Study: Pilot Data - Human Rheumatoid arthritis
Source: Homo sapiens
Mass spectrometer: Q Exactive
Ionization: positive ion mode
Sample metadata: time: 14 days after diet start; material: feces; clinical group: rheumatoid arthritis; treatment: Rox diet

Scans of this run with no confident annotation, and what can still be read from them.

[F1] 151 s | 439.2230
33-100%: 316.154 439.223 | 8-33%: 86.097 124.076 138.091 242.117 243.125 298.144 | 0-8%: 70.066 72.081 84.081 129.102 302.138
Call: Tentative composition C25H31N2O5+.
Peak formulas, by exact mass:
70.066 = C4H8N+
72.081 = C4H10N+
84.081 = C5H10N+
86.097 = C5H12N+
124.076 = C7H10NO+
129.102 = C6H13N2O+
138.091 = C8H12NO+
242.117 = C15H16NO2+ (C10H15NO3 lost)
243.125 = C15H17NO2+•
298.144 = C18H20NO3+ (C7H11NO2 lost)
302.138 = C17H20NO4+ (C8H11NO lost)
316.154 = C18H22NO4+ (C7H9NO lost)
439.223 = precursor

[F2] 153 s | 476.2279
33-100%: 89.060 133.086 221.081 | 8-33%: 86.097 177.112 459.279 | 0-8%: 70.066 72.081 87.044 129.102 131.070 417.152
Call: Tentative composition C25H34NO8+. The call may need more than this one scan.
Peak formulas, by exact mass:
70.066 = C4H8N+
72.081 = C4H10N+
86.097 = C5H12N+
87.044 = C4H7O2+
89.060 = C4H9O2+
131.070 = C6H11O3+
133.086 = C6H13O3+
177.112 = C8H17O4+
221.081 = C12H13O4+
417.152 = C22H25O8+ (C3H9N lost)

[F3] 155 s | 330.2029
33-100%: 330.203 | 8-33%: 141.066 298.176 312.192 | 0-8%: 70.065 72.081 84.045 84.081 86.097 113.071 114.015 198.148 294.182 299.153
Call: Likely formula C15H27N3O5 ([M+H]+, ion C15H28N3O5+).
Peak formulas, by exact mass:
70.065 = C4H8N+
72.081 = C4H10N+
84.045 = C4H6NO+
84.081 = C5H10N+
86.097 = C5H12N+
113.071 = C5H9N2O+
141.066 = C6H9N2O2+ (C9H19NO3 lost)
198.148 = C11H20NO2+ (C4H8N2O3 lost)
294.182 = C15H24N3O3+ (2 H2O lost)
298.176 = C14H24N3O4+ (CH4O lost)
312.192 = C15H26N3O4+ (H2O lost)
330.203 = precursor

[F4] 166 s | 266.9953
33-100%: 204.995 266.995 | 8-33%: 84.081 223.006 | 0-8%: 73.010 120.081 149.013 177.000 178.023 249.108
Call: Mass differences fit CO2 to 223.006.

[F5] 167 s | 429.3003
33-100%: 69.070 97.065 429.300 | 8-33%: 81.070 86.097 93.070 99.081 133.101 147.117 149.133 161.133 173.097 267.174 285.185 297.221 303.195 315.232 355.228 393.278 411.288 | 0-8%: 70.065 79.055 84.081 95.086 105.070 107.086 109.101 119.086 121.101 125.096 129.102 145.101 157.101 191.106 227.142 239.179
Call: Mass differences fit H2O to 411.288. Fragments with one fitting formula: 161.133 C12H17+, 157.101 C12H13+, 149.133 C11H17+, 147.117 C11H15+, 145.101 C11H13+, 133.101 C10H13+, 125.096 C8H13O+, 121.101 C9H13+, 119.086 C9H11+, 109.101 C8H13+, 107.086 C8H11+, 105.070 C8H9+, 95.086 C7H11+, 93.070 C7H9+, 86.097 C5H12N+, 84.081 C5H10N+, 81.070 C6H9+, 79.055 C6H7+, 70.065 C4H8N+, 69.070 C5H9+. Commonly read as 86.097 (leucine or isoleucine immonium), though other structures fit.

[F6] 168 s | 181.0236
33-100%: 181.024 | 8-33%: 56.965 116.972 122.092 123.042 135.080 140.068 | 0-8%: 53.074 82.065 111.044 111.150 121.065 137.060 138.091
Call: No confident match or formula.

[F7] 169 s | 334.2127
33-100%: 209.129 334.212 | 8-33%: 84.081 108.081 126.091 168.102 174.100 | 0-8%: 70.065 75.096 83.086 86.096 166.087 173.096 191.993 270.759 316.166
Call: Tentative composition C18H28N3O3+. Another ion of the same compound would help confirm this.
Peak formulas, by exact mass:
70.065 = C4H8N+
83.086 = C6H11+
84.081 = C5H10N+
86.096 = C5H12N+
108.081 = C7H10N+
126.091 = C7H12NO+
166.087 = C9H12NO2+ (C9H16N2O lost)
168.102 = C9H14NO2+ (C9H14N2O lost)
173.096 = C12H13O+ (C6H15N3O2 lost)
209.129 = C11H17N2O2+ (C7H11NO lost)
334.212 = precursor

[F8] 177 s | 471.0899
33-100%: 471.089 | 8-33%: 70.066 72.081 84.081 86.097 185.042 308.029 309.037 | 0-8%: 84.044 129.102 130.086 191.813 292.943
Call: Mass differences fit C6H10O5 to 309.037. Fragments with one fitting formula: 86.097 C5H12N+, 84.081 C5H10N+, 84.044 C4H6NO+, 72.081 C4H10N+, 70.066 C4H8N+. Commonly read as 86.097 (leucine or isoleucine immonium), 84.081 (lysine or pipecolate immonium), 84.044 (glutamate or glutamine fragment), though other structures fit.

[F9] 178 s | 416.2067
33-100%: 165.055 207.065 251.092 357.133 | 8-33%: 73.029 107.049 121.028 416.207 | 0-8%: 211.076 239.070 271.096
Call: Tentative composition C23H30NO6+.
Peak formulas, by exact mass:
73.029 = C3H5O2+
107.049 = C7H7O+
121.028 = C7H5O2+
165.055 = C9H9O3+
207.065 = C11H11O4+
211.076 = C14H11O2+
239.070 = C15H11O3+ (C8H19NO3 lost)
251.092 = C13H15O5+ (C10H15NO lost)
271.096 = C16H15O4+ (C7H15NO2 lost)
357.133 = C20H21O6+ (C3H9N lost)
416.207 = precursor

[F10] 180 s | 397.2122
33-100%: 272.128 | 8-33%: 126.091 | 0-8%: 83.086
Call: Tentative formulas, best first: C23H29N2O4+, score 0.64. The first would be C23H28N2O4 as [M+H]+. Assuming C23H29N2O4+: fragment formulas: 272.128 C16H18NO3+, 126.091 C7H12NO+, 83.086 C6H11+.

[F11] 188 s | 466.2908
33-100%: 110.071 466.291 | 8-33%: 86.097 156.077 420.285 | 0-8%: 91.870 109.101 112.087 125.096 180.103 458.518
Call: Tentative composition C24H40N3O6+.
Peak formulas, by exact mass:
86.097 = C5H12N+
109.101 = C8H13+
110.071 = C5H8N3+
112.087 = C5H10N3+
125.096 = C8H13O+
156.077 = C6H10N3O2+
180.103 = C10H14NO2+
420.285 = C23H38N3O4+ (CH2O2 lost)
466.291 = precursor

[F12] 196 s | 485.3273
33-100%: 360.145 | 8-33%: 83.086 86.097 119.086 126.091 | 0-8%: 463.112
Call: Fragments with one fitting formula: 119.086 C9H11+, 86.097 C5H12N+, 83.086 C6H11+.

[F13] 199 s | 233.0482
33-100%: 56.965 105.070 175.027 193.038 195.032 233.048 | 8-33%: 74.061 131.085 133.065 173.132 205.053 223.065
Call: Probably not a sample metabolite as such: calcium adduct ion, CaC11H13O3+.

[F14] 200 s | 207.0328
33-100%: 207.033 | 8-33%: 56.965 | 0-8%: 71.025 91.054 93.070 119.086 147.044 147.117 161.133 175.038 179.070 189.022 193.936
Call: Probably not a sample metabolite as such: calcium adduct ion, CaC9H11O3+.

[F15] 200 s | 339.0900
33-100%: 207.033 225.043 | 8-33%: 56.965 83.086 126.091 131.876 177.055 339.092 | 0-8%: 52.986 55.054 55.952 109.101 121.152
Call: Likely siloxane background ion.

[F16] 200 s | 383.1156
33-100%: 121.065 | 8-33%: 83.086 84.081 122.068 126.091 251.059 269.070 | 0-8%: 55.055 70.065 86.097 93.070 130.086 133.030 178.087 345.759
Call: Tentative formulas, best first: C20H20N2O4P+, score 0.43; C21H20ClN2O3+, score 0.08. Fragments with one fitting formula: 93.070 C7H9+, 84.081 C5H10N+, 83.086 C6H11+, 70.065 C4H8N+, 55.055 C4H7+. Commonly read as 84.081 (lysine or pipecolate immonium), though other structures fit.
